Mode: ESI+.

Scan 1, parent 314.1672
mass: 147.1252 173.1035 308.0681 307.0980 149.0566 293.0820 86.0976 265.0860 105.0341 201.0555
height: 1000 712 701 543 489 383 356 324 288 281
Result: Small ions: 147.1252 C5H15N4O+, 86.0976 C5H12N+. Often a marker: 86.0976 (leucine or isoleucine immonium); isomers are possible. Observed at 3.5 min.

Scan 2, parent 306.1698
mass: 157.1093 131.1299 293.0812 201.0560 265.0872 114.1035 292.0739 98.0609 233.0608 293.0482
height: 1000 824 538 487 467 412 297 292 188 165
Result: Small ions: 157.1093 C6H13N4O+, 131.1299 C5H15N4+, 98.0609 C5H8NO+. Observed at 3.5 min.

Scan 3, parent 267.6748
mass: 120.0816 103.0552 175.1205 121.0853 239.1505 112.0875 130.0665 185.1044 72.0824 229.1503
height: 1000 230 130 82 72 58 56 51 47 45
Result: Unassigned. Observed at 3.5 min.

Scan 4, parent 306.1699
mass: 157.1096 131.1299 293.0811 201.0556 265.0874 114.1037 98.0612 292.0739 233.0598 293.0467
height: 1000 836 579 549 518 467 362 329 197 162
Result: Small ions: 131.1299 C5H15N4+, 98.0612 C5H8NO+. Observed at 3.6 min.

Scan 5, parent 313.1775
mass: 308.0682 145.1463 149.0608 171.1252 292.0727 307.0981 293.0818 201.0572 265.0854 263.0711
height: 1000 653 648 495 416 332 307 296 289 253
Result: Small ions: 145.1463 C6H17N4+. Observed at 3.6 min.

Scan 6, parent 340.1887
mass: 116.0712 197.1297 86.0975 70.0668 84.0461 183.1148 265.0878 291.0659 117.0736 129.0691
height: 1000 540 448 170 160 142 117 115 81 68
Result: [M+H]+ of C16H25N3O5; a weak lead is CCC(C)C(NC(=O)C1CCC(=O)N1)C(=O)N1CCCC1C(=O)O or something close to it. Observed at 3.6 min.
Candidates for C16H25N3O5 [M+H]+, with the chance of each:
- CCC(C)C(NC(=O)C1CCC(=O)N1)C(=O)N1CCCC1C(=O)O 56%
- CC(C)CC(NC(=O)C1CCC(=O)N1)C(=O)N1CCCC1C(=O)O 11%
- not listed 33%
Peak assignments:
- 86.0975 C5H12N+
- 116.0712 C5H10NO2+
- 183.1148 C9H15N2O2+
- 197.1297 C10H17N2O2+

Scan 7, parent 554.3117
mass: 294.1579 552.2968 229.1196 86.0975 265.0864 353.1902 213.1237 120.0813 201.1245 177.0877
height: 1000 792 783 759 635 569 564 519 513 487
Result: Small ions: 120.0813 C8H10N+, 86.0975 C5H12N+. Often a marker: 120.0813 (phenylalanine immonium), 86.0975 (leucine or isoleucine immonium); isomers are possible. Observed at 3.8 min.

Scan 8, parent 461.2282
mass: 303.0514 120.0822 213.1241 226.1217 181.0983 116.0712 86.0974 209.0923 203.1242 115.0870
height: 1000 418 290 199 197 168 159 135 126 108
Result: Small ions: 120.0822 C8H10N+, 116.0712 C5H10NO2+, 115.0870 C5H11N2O+, 86.0974 C5H12N+. Often a marker: 120.0822 (phenylalanine immonium), 86.0974 (leucine or isoleucine immonium); isomers are possible. Observed at 3.8 min.

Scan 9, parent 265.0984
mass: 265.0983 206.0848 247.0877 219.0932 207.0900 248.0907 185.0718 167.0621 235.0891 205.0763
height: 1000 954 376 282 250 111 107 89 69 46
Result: Likely Perlolyrine, OCc1ccc(-c2nccc3c2[nH]c2ccccc23)o1 (C16H12N2O2, [M+H]+). Observed at 4.0 min.
Candidates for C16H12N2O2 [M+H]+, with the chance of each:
- Perlolyrine, OCc1ccc(-c2nccc3c2[nH]c2ccccc23)o1 74%
- not listed 26%
Peak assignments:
- 167.0621 C11H7N2+ (piece *c1nccc2c1[nH]c1ccccc12)
- 185.0718 C11H9N2O+ loss of C5H4O
- 205.0763 C14H9N2+ loss of C2H4O2
- 206.0848 C14H10N2+•
- 219.0932 C15H11N2+ loss of CH2O2
- 235.0891 C15H11N2O+ loss of CH2O
- 247.0877 C16H11N2O+ loss of H2O
- 265.0983 C16H13N2O2+ (precursor)

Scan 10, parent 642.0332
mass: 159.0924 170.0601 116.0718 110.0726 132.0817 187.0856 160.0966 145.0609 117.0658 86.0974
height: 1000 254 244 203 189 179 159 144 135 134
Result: Small ions: 159.0924 C10H11N2+, 145.0609 C5H9N2O3+, 132.0817 C9H10N+, 117.0658 C4H9N2O2+, 116.0718 C5H10NO2+, 86.0974 C5H12N+. Often a marker: 159.0924 (tryptophan immonium); isomers are possible. Observed at 4.0 min.

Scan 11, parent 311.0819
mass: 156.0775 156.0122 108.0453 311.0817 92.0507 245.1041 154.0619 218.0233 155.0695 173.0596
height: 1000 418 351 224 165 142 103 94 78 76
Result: Likely Sulfadimethoxine, COc1cc(NS(=O)(=O)c2ccc(N)cc2)nc(OC)n1 (C12H14N4O4S, [M+H]+). Likely class: Benzene and substituted derivatives. Observed at 4.4 min.
Candidates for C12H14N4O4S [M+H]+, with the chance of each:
- Sulfadimethoxine, COc1cc(NS(=O)(=O)c2ccc(N)cc2)nc(OC)n1 79%
- sulphamoprine, COc1cc(OC)nc(NS(=O)(=O)c2ccc(N)cc2)n1 9%
- Sulfadoxine, COc1ncnc(NS(=O)(=O)c2ccc(N)cc2)c1OC 5%
- not listed 7%
Peak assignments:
- 92.0507 C6H6N+ (piece *c1ccc(N)cc1)
- 108.0453 C6H6NO+
- 154.0619 C6H8N3O2+ (piece *Nc1cc(OC)nc(OC)n1)
- 156.0122 C6H6NO2S+ (piece *S(=O)(=O)c1ccc(N)cc1)
- 156.0775 C6H10N3O2+ (piece *Nc1cc(OC)nc(OC)n1)
- 218.0233 C6H8N3O4S+ (piece *S(=O)(=O)Nc1cc(OC)nc(OC)n1)
- 245.1041 C12H13N4O2+ loss of H2O2S
- 311.0817 C12H15N4O4S+ (precursor)

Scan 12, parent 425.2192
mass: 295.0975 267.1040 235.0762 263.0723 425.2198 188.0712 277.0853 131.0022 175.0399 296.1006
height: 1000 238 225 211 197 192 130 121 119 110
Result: Ion C23H29N4O4+, likely [M+H]+ of C23H28N4O4; structure open. Observed at 4.4 min.
Peak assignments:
- 175.0399 C10H7O3+
- 188.0712 C11H10NO2+
- 235.0762 C16H11O2+
- 263.0723 C17H11O3+
- 267.1040 C17H15O3+
- 277.0853 C16H11N3O2+•
- 295.0975 C18H15O4+
- 425.2198 C23H29N4O4+ (precursor)

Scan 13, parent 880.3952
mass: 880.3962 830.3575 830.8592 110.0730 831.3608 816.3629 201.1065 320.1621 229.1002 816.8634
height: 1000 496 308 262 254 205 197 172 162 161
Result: No annotation. Observed at 4.4 min.

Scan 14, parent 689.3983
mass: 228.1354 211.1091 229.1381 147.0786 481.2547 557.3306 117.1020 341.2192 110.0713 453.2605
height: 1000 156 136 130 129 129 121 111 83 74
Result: Small ions: 110.0713 C5H8N3+. Observed at 4.5 min.

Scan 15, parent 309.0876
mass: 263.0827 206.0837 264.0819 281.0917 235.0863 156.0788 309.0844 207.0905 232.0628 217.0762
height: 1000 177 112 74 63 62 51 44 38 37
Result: Likely Flazin, O=C(O)c1cc2c([nH]c3ccccc32)c(-c2ccc(CO)o2)n1 (C17H12N2O4, [M+H]+). Likely class: Harmala alkaloids. Observed at 4.6 min.
Candidates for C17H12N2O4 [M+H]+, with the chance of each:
- Flazin, O=C(O)c1cc2c([nH]c3ccccc32)c(-c2ccc(CO)o2)n1 81%
- not listed 19%
Peak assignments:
- 263.0827 C16H11N2O2+ loss of CH2O2

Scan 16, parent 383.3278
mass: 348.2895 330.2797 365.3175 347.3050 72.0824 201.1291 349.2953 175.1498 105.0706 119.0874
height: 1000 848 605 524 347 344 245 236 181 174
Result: Precursor loses H2O to 365.3175. Small ions: 105.0706 C8H9+. Observed at 4.9 min.

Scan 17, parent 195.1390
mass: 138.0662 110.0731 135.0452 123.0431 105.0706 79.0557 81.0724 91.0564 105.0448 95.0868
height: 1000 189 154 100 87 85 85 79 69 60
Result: Tentative composition C12H19O2+. This spectrum alone may not be enough to confirm it. Observed at 5.2 min.

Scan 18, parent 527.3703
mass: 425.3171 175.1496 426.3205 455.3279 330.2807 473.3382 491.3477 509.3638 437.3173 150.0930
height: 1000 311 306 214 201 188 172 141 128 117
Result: Ion C28H51N2O7+, likely [M+H]+ of C28H50N2O7; structure open. Observed at 5.4 min.
Peak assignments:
- 150.0930 C9H12NO+
- 175.1496 C13H19+
- 330.2807 C22H36NO+
- 437.3173 C28H41N2O2+ loss of H10O5
- 455.3279 C28H43N2O3+ loss of H8O4
- 509.3638 C28H49N2O6+ loss of H2O

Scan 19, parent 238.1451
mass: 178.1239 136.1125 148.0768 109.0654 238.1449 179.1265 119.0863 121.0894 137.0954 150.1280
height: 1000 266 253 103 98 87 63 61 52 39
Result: Ion C13H20NO3+, likely [M+H]+ of C13H19NO3; structure open. Observed at 5.4 min.
Peak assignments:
- 109.0654 C7H9O+
- 119.0863 C9H11+
- 136.1125 C9H14N+
- 148.0768 C9H10NO+ loss of C4H10O2
- 178.1239 C11H16NO+ loss of C2H4O2
- 238.1449 C13H20NO3+ (precursor)

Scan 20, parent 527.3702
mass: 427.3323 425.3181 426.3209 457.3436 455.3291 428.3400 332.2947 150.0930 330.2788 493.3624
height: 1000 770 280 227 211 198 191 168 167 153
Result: Ion C28H51N2O7+, likely [M+H]+ of C28H50N2O7; structure open. Observed at 5.5 min.
Peak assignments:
- 150.0930 C9H12NO+
- 425.3181 C27H41N2O2+
- 428.3400 C24H46NO5+ loss of C4H5NO2
- 455.3291 C28H43N2O3+ loss of H8O4

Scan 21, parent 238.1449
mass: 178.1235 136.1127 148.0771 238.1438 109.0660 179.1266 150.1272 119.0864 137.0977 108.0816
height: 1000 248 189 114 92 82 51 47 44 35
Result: Ion C13H20NO3+, likely [M+H]+ of C13H19NO3; structure open. Observed at 5.5 min.
Peak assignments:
- 109.0660 C7H9O+
- 119.0864 C9H11+
- 136.1127 C9H14N+
- 137.0977 C9H13O+
- 148.0771 C9H10NO+ loss of C4H10O2
- 178.1235 C11H16NO+ loss of C2H4O2
- 238.1438 C13H20NO3+ (precursor)

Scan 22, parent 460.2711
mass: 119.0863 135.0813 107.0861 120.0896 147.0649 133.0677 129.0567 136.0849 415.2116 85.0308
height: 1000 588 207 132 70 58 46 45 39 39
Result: Ion C26H38NO6+, likely [M+NH4]+ of C26H34O6; structure open. This scan alone may not settle the call. Observed at 6.3 min.
Peak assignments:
- 107.0861 C8H11+
- 119.0863 C9H11+
- 135.0813 C9H11O+

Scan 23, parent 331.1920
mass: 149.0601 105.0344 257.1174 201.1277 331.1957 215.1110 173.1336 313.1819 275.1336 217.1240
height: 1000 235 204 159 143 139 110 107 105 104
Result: Ion C20H27O4+, likely [M+H]+ of C20H26O4; structure open. Observed at 6.8 min.
Candidates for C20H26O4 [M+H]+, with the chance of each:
- Cannabidivarinic acid, C=C(C)C1CCC(C)=CC1c1c(O)cc(CCC)c(C(=O)O)c1O 10%
- Dehydrohautriwaic acid, CC1CCC2(CO)C(C(=O)O)=CC=CC2C1(C)CCc1ccoc1 10%
- not listed 80%
Peak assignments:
- 105.0344 C7H5O+
- 149.0601 C9H9O2+
- 173.1336 C13H17+
- 201.1277 C14H17O+
- 217.1240 C14H17O2+
- 313.1819 C20H25O3+ loss of H2O
- 331.1957 C20H27O4+ (precursor)

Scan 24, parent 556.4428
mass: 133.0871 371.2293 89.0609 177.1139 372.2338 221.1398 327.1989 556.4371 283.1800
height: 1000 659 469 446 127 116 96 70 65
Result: [M+NH4]+ of C28H58O9; probably Octaethylene glycol monododecyl ether, CCCCCCCCCCCCOCCOCCOCCOCCOCCOCCOCCOCCO or a near isomer. Likely class: Organooxygen compounds. Observed at 7.8 min.
Candidates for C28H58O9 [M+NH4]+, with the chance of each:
- Octaethylene glycol monododecyl ether, CCCCCCCCCCCCOCCOCCOCCOCCOCCOCCOCCOCCO 74%
- not listed 26%
Peak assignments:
- 89.0609 C4H9O2+
- 133.0871 C6H13O3+
- 177.1139 C8H17O4+
- 221.1398 C10H21O5+
- 371.2293 C16H35O9+

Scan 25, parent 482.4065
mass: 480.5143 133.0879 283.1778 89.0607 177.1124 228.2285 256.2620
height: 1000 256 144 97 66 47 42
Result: The ion is C25H56NO7+. This scan alone may not settle the call. Some main peaks are unassigned, so the spectrum may be mixed. Observed at 8.2 min.

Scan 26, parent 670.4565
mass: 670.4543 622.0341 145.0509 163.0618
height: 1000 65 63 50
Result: Tentative composition C36H64NO10+. Observed at 9.4 min.
Candidates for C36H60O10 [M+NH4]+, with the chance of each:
- CC(O)(CC(=O)O)CC(=O)OC1C(O)CC2(C)C3=C(CCC2C1(C)C)C1(C)CCC(C(CO)CCC(O)C(C)(C)O)C1(C)C(O)C3 13%
- not listed 87%
Peak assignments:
- 145.0509 C6H9O4+
- 163.0618 C6H11O5+
- 670.4543 C36H64NO10+ (precursor)

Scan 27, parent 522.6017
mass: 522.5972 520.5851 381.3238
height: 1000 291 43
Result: Tentative composition C36H76N+. Observed at 9.5 min.

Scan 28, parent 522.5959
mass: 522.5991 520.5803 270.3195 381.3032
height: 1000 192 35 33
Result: The ion is C36H76N+. This scan alone may not settle the call. Observed at 9.6 min.

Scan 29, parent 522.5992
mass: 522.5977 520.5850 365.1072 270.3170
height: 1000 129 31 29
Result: The ion is C36H76N+. Observed at 9.7 min.

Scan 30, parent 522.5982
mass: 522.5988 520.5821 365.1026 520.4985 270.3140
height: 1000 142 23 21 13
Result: Tentative composition C36H76N+. Observed at 10.0 min.

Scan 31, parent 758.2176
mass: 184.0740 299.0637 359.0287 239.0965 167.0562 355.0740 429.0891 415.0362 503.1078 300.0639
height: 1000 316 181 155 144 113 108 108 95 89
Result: Reads as siloxane background ion. Observed at 10.1 min.

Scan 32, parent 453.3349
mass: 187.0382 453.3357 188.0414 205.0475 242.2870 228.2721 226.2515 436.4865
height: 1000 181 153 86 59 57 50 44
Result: Tentative composition C28H46NaO3+. Another ion of the same compound would help confirm this. Observed at 10.7 min.
Peak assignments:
- 187.0382 C9H8NaO3+
- 453.3357 C28H46NaO3+ (precursor)

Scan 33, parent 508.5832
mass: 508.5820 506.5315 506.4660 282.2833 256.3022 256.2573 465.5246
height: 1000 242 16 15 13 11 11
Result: Tentative composition C35H74N+. Observed at 11.1 min.

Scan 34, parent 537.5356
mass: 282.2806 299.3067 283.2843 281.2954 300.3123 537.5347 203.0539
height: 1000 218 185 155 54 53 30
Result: [M+H]+ of C34H68N2O2; a weak lead is N-[2-(hexadecanoylamino)ethyl]hexadecanamide, CCCCCCCCCCCCCCCC(=O)NCCNC(=O)CCCCCCCCCCCCCCC or something close to it. Likely class: Fatty Acyls. Observed at 12.0 min.
Candidates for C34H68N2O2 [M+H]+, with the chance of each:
- N-[2-(hexadecanoylamino)ethyl]hexadecanamide, CCCCCCCCCCCCCCCC(=O)NCCNC(=O)CCCCCCCCCCCCCCC 68%
- not listed 32%
Peak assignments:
- 281.2954 C18H37N2+
- 282.2806 C18H36NO+
- 299.3067 C18H39N2O+
- 537.5347 C34H69N2O2+ (precursor)

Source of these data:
Source given for the study: food metagenome
Instrument: maXis
Sample metadata: food category: beverage_alcoholic; setting: liquid; material: beverage; method: C18 reverse phase UHPLC, ESI positive, Bruker maXis impact HD; extract: ethanol-water (9:1)
Project: GFOP - Food - Beverage - Data set 1
